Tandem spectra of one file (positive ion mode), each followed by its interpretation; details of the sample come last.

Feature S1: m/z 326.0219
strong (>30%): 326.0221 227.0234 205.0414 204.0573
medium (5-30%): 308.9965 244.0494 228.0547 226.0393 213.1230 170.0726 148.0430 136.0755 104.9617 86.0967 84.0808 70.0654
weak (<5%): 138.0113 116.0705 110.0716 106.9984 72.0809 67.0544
Small ions: 116.0705 C5H10NO2+, 86.0967 C5H12N+, 84.0808 C5H10N+, 70.0654 C4H8N+. No confident formula. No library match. RT = 0.6 min

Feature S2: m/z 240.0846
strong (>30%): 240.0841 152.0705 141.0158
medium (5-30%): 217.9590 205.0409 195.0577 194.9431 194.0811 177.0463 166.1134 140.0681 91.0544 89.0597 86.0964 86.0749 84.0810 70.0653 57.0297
Tentatively 2-(3-carboxypropanoylamino)-3-methylbutanoic acid, CC(C)C(NC(=O)CCC(=O)O)C(=O)O (C9H15NO5, [M+Na]+). Likely class: Carboxylic acids and derivatives. Another ion of the same compound would help confirm this. Estimated probability 0.57. RT = 1.0 min.
Assigned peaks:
70.0653 C4H8N+
84.0810 C5H10N+
86.0964 C5H12N+
89.0597 C4H9O2+
91.0544 C7H7+
140.0681 C5H11NNaO2+
141.0158 C4H6NaO4+ (C5H9NO lost)
152.0705 C8H10NO2+ (CH5NaO3 lost)
240.0841 C9H15NNaO5+ (precursor)

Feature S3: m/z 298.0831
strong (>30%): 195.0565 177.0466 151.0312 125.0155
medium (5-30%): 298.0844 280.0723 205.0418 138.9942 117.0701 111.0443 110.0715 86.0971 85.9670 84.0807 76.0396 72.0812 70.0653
Best ion formula, uncertain: C14H17ClNO4+. Estimated probability 0.75. RT = 0.7 min.
Structure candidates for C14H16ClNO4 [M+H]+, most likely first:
COC(=O)NC1(c2ccccc2Cl)CCCC(O)C1=O 0.10
other 0.90
Assigned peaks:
70.0653 C4H8N+
72.0812 C4H10N+
76.0396 C2H6NO2+
84.0807 C5H10N+
86.0971 C5H12N+
111.0443 C6H7O2+
117.0701 C9H9+
125.0155 C7H6Cl+
138.9942 C7H4ClO+
151.0312 C9H8Cl+
177.0466 C11H10Cl+
195.0565 C11H12ClO+
205.0418 C12H10ClO+ (C2H7NO3 lost)
280.0723 C14H15ClNO3+ (H2O lost)
298.0844 C14H17ClNO4+ (precursor)

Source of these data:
Organism or sample type: Rattus norvegicus
MS platform: maXis
Method: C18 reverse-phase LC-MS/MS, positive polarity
Material: feces
Title: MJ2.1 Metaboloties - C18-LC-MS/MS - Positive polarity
